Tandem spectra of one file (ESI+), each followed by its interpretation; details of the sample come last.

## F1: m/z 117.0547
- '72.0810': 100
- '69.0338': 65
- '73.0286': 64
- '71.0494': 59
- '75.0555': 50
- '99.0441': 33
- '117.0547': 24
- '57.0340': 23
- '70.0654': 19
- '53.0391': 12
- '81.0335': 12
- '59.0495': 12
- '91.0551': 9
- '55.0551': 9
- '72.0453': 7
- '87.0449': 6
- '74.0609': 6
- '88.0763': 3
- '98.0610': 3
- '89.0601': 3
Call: Precursor loses H2O to 99.0441, CH2O2 to 71.0494, C2H4O2 to 57.0340, CH2O2 + H2O to 53.0391. Small ions: 87.0449 C4H7O2+, 75.0555 C2H7N2O+, 73.0286 C3H5O2+, 72.0453 C3H6NO+, 59.0495 C3H7O+, 57.0340 C3H5O+, 55.0551 C4H7+, 53.0391 C4H5+. RT 0.1 min.

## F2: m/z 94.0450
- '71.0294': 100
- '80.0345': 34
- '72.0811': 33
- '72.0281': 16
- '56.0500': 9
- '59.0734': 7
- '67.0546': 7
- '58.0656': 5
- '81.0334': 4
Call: Unassigned. RT 0.3 min.

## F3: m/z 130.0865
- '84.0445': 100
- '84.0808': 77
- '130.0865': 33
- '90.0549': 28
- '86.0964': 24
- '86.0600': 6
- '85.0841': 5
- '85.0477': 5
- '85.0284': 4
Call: [M+H]+ of C6H11NO2; best candidate, uncertain: Pipecolic acid, O=C(O)C1CCCCN1. Likely class: Carboxylic acids and derivatives. Confidence 0.67. RT 0.3 min.
Peaks:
  m/z 84.0445 C4H6NO+
  m/z 84.0808 C5H10N+
  m/z 85.0284 C4H5O2+
  m/z 86.0600 C4H8NO+
  m/z 86.0964 C5H12N+
  m/z 90.0549 C3H8NO2+
  m/z 130.0865 precursor
Possible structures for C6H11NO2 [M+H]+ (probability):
  Pipecolic acid, O=C(O)C1CCCCN1 (67%)
  not listed (33%)

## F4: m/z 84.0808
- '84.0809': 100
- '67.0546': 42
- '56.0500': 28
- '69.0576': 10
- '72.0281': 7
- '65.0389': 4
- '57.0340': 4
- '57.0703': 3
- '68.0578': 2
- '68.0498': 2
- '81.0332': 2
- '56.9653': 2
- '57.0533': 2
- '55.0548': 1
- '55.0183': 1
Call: Ion C5H10N+, likely [M+H]+ of C5H9N; structure open. Confidence 0.83. RT 0.3 min.
Peaks:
  m/z 56.0500 C3H6N+
  m/z 57.0703 C4H9+
  m/z 67.0546 C5H7+
  m/z 68.0498 C4H6N+
  m/z 84.0809 precursor

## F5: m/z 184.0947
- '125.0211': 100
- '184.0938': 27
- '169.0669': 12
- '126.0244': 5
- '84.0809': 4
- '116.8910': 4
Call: Ion C7H15NNaO3+, likely [M+Na]+ of C7H15NO3; structure open. Confidence 0.86. RT 0.3 min.
Peaks:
  m/z 84.0809 C5H10N+
  m/z 125.0211 C4H6NaO3+
  m/z 184.0938 precursor

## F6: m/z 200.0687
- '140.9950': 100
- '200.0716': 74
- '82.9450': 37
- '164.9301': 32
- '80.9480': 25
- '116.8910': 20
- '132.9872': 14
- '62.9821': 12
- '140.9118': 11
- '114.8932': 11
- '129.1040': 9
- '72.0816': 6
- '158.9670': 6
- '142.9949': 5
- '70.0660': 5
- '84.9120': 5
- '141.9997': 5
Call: Precursor loses C3H9N to 140.9950. Small ions: 72.0816 C4H10N+, 70.0660 C4H8N+. RT 0.3 min.

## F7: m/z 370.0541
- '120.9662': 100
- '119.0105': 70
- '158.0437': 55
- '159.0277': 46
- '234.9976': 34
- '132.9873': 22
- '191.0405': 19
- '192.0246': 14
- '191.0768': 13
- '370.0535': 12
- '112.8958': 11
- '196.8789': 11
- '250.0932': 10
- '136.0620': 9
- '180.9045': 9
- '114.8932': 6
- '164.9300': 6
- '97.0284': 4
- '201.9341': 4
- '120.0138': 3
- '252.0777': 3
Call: Composition C10H14N5NaO7P+; not identified further. Likely class: Purine nucleotides. Confidence 1.00. RT 0.4 min.
Peaks:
  m/z 119.0105 C5H4NaO2+
  m/z 136.0620 C5H6N5+
  m/z 191.0768 C5H11N4O4+
  m/z 250.0932 C8H13N5NaO3+
  m/z 370.0535 precursor

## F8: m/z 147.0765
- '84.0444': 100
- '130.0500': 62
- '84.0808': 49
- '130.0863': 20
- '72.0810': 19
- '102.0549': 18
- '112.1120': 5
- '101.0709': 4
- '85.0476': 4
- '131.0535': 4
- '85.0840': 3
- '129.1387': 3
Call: Likely Glutamine, NC(=O)CCC(N)C(=O)O (C5H10N2O3, [M+H]+). Likely class: Carboxylic acids and derivatives. Confidence 0.89. RT 0.4 min.
Peaks:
  m/z 72.0810 C4H10N+
  m/z 84.0444 C4H6NO+
  m/z 102.0549 C4H8NO2+
  m/z 130.0500 C5H8NO3+
Possible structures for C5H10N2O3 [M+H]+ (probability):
  Glutamine, NC(=O)CCC(N)C(=O)O (89%)
  not listed (11%)

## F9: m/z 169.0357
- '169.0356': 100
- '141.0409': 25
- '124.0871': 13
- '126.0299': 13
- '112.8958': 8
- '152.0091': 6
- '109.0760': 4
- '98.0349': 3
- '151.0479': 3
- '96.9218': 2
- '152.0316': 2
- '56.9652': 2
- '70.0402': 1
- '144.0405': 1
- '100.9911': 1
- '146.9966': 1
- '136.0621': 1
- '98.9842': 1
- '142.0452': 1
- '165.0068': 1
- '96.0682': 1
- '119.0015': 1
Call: Likely Uric acid, O=c1[nH]c(=O)c2[nH]c(O)nc2[nH]1 (C5H4N4O3, [M+H]+). Likely class: Imidazopyrimidines. Confidence 0.83. RT 0.4 min.
Peaks:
  m/z 98.0349 C3H4N3O+
  m/z 126.0299 C4H4N3O2+
  m/z 141.0409 C4H5N4O2+
  m/z 169.0356 precursor
Possible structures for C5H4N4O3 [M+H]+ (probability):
  Uric acid, O=c1[nH]c(=O)c2[nH]c(O)nc2[nH]1 (83%)
  not listed (17%)

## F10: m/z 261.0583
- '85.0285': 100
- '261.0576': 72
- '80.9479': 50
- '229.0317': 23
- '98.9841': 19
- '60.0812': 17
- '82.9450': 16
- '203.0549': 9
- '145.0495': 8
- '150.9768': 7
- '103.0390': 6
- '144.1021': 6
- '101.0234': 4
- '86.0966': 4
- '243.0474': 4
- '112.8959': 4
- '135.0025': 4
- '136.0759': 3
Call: Best ion formula, uncertain: C8H14NaO8+. Confidence 0.54. RT 0.4 min.
Peaks:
  m/z 85.0285 C4H5O2+
  m/z 103.0390 C4H7O3+
  m/z 145.0495 C6H9O4+
  m/z 203.0549 C8H11O6+
  m/z 229.0317 C7H10NaO7+
  m/z 261.0576 precursor
Possible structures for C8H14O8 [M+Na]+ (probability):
  COC1(C(=O)O)OC(CO)C(O)C(O)C1O (21%)
  not listed (79%)

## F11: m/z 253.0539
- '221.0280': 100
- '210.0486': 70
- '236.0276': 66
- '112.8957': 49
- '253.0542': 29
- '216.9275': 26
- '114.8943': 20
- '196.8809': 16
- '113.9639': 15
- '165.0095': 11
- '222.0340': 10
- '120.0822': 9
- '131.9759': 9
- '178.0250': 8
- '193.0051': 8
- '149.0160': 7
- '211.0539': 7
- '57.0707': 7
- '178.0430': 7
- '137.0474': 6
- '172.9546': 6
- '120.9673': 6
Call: Precursor loses NH3 to 236.0276, CH4O to 221.0280, HNCO to 210.0486. Small ions: 57.0707 C4H9+. Candidate ion formulas, none certain: C9H12ClF2N2O2+ (score 0.15, explains 51%). RT 0.5 min.

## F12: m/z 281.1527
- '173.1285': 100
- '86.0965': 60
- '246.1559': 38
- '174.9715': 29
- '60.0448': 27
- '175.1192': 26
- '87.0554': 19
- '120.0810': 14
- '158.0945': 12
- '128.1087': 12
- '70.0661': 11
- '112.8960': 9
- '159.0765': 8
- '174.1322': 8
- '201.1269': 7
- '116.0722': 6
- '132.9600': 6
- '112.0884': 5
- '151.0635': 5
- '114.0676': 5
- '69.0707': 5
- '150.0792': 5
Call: Small ions: 120.0810 C8H10N+, 87.0554 C3H7N2O+, 86.0965 C5H12N+, 70.0661 C4H8N+, 60.0448 C2H6NO+. Possible markers: 86.0965 (leucine or isoleucine immonium). Candidate ion formulas, none certain: C11H25N2O4S+ (score 0.14, explains 79%). RT 0.5 min.

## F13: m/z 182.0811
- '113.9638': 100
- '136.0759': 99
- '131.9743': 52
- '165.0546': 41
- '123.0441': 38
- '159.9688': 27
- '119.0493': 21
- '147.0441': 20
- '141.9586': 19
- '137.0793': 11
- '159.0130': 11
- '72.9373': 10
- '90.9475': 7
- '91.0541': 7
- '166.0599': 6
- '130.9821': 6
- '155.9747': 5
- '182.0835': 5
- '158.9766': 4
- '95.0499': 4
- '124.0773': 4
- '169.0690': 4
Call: Composition C9H12NO3+; not identified further. Some main peaks are unassigned, so the spectrum may be mixed. RT 0.6 min.

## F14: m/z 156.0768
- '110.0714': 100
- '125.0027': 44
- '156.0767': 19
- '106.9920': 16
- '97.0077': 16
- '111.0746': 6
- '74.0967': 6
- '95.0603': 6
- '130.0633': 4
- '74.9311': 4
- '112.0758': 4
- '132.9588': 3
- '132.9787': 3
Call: Likely histidine, NC(Cc1c[nH]cn1)C(=O)O (C6H9N3O2, [M+H]+). Confidence 0.76. RT 0.6 min.
Peaks:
  m/z 95.0603 C5H7N2+
  m/z 110.0714 C5H8N3+ histidine immonium
  m/z 156.0767 precursor
Possible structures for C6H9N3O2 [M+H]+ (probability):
  histidine, NC(Cc1c[nH]cn1)C(=O)O (76%)
  not listed (24%)

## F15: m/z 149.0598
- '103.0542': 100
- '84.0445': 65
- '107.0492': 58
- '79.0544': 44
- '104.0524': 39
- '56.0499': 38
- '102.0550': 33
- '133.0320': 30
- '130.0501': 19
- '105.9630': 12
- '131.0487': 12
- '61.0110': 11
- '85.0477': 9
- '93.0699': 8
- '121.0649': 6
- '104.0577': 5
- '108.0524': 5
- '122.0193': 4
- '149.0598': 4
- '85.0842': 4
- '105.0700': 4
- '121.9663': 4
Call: Ion C9H9O2+, likely [M+H]+ of C9H8O2; structure open. Some main peaks are unassigned, so the spectrum may be mixed. RT 0.6 min.

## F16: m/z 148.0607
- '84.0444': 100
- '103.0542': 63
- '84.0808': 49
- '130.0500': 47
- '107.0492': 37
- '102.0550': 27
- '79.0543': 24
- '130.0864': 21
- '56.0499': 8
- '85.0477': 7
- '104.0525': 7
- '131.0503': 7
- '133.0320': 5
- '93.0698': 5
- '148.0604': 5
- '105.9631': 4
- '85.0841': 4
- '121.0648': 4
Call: [M+H]+ of C5H9NO4: glutamic acid, NC(CCC(=O)O)C(=O)O. RT 0.6 min.

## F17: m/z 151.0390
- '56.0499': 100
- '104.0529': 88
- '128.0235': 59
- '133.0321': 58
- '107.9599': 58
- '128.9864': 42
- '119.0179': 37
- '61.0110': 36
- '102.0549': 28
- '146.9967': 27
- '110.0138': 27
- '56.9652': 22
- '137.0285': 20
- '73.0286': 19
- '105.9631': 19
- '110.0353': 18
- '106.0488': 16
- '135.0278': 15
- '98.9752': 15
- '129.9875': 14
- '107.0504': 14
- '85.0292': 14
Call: Best ion formula, uncertain: C8H7O3+. A better scan would help confirm this. Some main peaks are unassigned, so the spectrum may be mixed. RT 0.7 min.

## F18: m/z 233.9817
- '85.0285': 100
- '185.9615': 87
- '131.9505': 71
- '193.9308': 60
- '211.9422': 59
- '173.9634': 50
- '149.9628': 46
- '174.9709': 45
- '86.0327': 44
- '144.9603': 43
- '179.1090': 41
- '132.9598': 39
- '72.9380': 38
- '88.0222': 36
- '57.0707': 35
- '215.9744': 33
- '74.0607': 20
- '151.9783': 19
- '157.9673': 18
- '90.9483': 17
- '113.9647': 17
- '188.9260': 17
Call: Small ions: 85.0285 C4H5O2+. RT 0.8 min.

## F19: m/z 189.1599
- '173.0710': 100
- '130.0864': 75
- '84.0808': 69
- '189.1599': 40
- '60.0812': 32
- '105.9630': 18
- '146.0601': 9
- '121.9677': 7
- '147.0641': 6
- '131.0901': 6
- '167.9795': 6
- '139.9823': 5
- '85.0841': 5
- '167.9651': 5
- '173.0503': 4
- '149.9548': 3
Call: Composition C9H21N2O2+; not identified further. Likely class: Carboxylic acids and derivatives. Confidence 1.00. RT 0.8 min.
Peaks:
  m/z 60.0812 C3H10N+
  m/z 84.0808 C5H10N+
  m/z 130.0864 C6H12NO2+
  m/z 189.1599 precursor

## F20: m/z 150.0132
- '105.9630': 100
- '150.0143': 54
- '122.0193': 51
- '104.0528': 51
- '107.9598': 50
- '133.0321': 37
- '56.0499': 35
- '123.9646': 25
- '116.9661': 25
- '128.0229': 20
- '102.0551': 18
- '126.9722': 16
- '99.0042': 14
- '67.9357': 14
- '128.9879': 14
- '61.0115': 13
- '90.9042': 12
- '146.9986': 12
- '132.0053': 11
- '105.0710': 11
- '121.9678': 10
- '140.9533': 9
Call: Precursor loses CO to 122.0193. RT 1.0 min.

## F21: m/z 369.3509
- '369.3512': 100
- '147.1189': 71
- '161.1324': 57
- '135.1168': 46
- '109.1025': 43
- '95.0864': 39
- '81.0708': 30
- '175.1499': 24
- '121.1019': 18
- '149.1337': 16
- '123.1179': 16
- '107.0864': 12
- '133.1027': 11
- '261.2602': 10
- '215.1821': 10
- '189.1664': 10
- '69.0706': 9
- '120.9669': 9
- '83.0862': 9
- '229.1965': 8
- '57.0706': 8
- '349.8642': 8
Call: Composition C27H45+; not identified further. Likely class: Steroids and steroid derivatives. Confidence 1.00. RT 1.1 min.
Peaks:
  m/z 57.0706 C4H9+
  m/z 69.0706 C5H9+
  m/z 81.0708 C6H9+
  m/z 83.0862 C6H11+
  m/z 95.0864 C7H11+
  m/z 107.0864 C8H11+
  m/z 109.1025 C8H13+
  m/z 121.1019 C9H13+
  m/z 123.1179 C9H15+
  m/z 135.1168 C10H15+
  m/z 149.1337 C11H17+
  m/z 161.1324 C12H17+
  m/z 229.1965 C17H25+
  m/z 369.3512 precursor
Possible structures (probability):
  Cholestan-3-One, CC(C)CCCC(C)C1CCC2C3CCC4CC(=O)CCC4(C)C3CCC12C as [M+H-H2O]+ (18%)
  5-beta-cholestan-3-beta,6-beta-diol, CC(C)CCCC(C)C1CCC2C3CC(O)C4CC(O)CCC4(C)C3CCC12C as [M+H-2H2O]+ (7%)
  5beta-cholestane-3alpha,7alpha-diol, CC(C)CCCC(C)C1CCC2C3C(O)CC4CC(O)CCC4(C)C3CCC12C as [M+H-2H2O]+ (6%)
  5alpha-Hydroxycholesterol, CC(C)CCCC(C)C1CCC2C3CCC4(O)CC(O)CCC4(C)C3CCC12C as [M+H-2H2O]+ (6%)
  CC(C)CCCC(C)C1CCC2C3CCC4CC(O)CC(O)C4(C)C3CCC12C as [M+H-2H2O]+ (5%)
  not listed (58%)

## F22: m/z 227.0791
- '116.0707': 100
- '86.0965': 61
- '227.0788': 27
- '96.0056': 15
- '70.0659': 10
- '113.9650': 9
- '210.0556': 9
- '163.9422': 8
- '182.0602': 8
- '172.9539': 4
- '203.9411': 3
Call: [M+Na]+ of C11H12N2O2; best candidate, uncertain: Tryptophan, NC(Cc1c[nH]c2ccccc12)C(=O)O. Confidence 0.57. RT 1.1 min.
Peaks:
  m/z 70.0659 C4H8N+
  m/z 96.0056 C2H3NNaO2+
  m/z 116.0707 C5H10NO2+
  m/z 227.0788 precursor
Possible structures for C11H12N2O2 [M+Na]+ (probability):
  Tryptophan, NC(Cc1c[nH]c2ccccc12)C(=O)O (57%)
  not listed (43%)

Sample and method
Organism or sample type: Mus musculus
Acquired on: Q-Exactive
Preparation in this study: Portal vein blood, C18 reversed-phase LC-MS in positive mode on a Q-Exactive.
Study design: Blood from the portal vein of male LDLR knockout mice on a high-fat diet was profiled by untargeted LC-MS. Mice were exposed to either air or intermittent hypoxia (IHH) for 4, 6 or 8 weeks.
Latitude and longitude as deposited: 32.84 N, 117.26 W
Material: portal vein blood
Method: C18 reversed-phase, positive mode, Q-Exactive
Medium: high-fat diet
Time: 4 weeks
Genotype: LDLR knockout
Treatment: intermittent hypoxia (IHH)
Study: Mouse Blood Metabolites
